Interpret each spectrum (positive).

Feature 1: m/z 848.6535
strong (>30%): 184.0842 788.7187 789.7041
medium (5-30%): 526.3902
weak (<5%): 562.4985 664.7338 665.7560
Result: Tentative composition C50H91NO7P+. Elutes at 22.7 min.

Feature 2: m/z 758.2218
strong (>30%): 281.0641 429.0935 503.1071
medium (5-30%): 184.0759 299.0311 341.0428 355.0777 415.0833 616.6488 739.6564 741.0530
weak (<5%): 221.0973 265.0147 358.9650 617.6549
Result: Reads as siloxane background ion. A better scan would help confirm this. Elutes at 22.8 min.

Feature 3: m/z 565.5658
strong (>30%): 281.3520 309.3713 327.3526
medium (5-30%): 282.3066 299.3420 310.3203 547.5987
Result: Tentative composition C36H73N2O2+. A better scan would help confirm this. Some main peaks are unassigned, so the spectrum may be mixed. Elutes at 22.8 min.

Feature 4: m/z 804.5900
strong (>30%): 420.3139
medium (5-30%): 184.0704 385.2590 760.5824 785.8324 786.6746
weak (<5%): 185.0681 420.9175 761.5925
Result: Ion C47H83NO7P+, likely [M+H-H2O]+ of C47H84NO8P; structure open. Elutes at 22.8 min.

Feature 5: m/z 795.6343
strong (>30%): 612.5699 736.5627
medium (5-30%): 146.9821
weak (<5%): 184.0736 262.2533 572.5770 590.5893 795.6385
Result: Ion C44H89N2NaO6P+, likely [M+Na]+ of C44H89N2O6P; structure open. Elutes at 22.8 min.
Peaks:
- 795.6385 precursor
- 736.5627 C41H80NNaO6P+ loss of C3H9N
- 262.2533 C18H32N+
- 146.9821 C2H5NaO4P+

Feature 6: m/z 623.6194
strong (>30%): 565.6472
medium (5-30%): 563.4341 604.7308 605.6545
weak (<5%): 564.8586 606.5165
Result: Reads as inorganic or metal-containing ion. Elutes at 22.8 min.

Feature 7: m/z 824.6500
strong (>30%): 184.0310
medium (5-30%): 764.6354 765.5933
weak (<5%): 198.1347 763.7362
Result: Tentatively the lipid PC 40:2 (C48H92NO8P, [M+H-H2O]+). Elutes at 22.9 min.
Peaks:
- 764.6354 C46H87NO5P+ loss of C2H4O2

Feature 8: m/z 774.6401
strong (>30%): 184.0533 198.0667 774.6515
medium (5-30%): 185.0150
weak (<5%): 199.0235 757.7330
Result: Tentatively the lipid PC O-36:1 (C44H88NO7P, [M+H]+). A better scan would help confirm this. Elutes at 22.9 min.
Peaks:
- 198.0667 C13H10O2+•

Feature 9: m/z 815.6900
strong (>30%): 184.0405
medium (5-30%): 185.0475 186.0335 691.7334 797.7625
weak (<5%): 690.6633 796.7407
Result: Probably SM 42:2;O2, C47H93N2O6P, as [M+H]+. What was isolated is the M+2 isotope of that ion. Elutes at 23.0 min.

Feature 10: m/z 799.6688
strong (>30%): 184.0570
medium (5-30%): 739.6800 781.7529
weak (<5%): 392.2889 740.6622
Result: Tentative composition C46H92N2O6P+. A better scan would help confirm this. Some main peaks are unassigned, so the spectrum may be mixed. Elutes at 23.1 min.

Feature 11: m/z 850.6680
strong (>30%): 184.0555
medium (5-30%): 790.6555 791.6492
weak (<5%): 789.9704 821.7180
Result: Tentative composition C50H93NO7P+. Some main peaks are unassigned, so the spectrum may be mixed. Elutes at 23.1 min.

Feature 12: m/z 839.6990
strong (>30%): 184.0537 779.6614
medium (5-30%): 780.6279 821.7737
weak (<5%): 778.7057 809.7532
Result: Tentative composition C49H96N2O6P+. A better scan would help confirm this. Elutes at 23.3 min.

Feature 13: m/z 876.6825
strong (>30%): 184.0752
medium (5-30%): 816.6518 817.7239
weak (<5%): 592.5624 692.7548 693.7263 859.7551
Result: Tentative composition C52H95NO7P+. Elutes at 23.3 min.
Peaks:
- 184.0752 C12H10NO+

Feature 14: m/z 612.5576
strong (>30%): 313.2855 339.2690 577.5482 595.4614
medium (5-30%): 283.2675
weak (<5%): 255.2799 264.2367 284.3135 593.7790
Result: Ion formula C37H74NO5+; adduct and structure open. A better scan would help confirm this. Elutes at 23.3 min.

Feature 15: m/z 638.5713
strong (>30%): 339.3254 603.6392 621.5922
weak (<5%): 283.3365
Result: Tentative composition C39H76NO5+. Some main peaks are unassigned, so the spectrum may be mixed. Elutes at 23.4 min.

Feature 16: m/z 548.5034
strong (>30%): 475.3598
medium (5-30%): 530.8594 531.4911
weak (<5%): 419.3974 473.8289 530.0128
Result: Ion formula C35H66NO3+; adduct and structure open. A better scan would help confirm this. Some main peaks are unassigned, so the spectrum may be mixed. Elutes at 23.4 min.

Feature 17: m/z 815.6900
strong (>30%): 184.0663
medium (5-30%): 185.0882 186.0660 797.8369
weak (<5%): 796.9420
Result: Tentative composition C47H94N2O6P+. What was isolated is the M+2 isotope of that ion. Elutes at 23.5 min.

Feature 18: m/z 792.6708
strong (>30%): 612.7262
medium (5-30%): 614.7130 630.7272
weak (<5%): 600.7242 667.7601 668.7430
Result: Ion formula C48H90NO7+; adduct and structure open. A better scan would help confirm this. Some main peaks are unassigned, so the spectrum may be mixed. Elutes at 23.5 min.

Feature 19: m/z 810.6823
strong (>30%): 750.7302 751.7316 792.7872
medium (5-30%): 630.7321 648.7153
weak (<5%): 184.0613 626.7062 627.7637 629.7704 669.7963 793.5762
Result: Ion formula C48H92NO8+; adduct and structure open. A better scan would help confirm this. Some main peaks are unassigned, so the spectrum may be mixed. Elutes at 23.5 min.

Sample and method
Species: Homo sapiens
Acquired on: LTQ Velos ETD
Method: LC-MS/MS lipidomics positive mode
Clinical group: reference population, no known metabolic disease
Material: blood plasma
Data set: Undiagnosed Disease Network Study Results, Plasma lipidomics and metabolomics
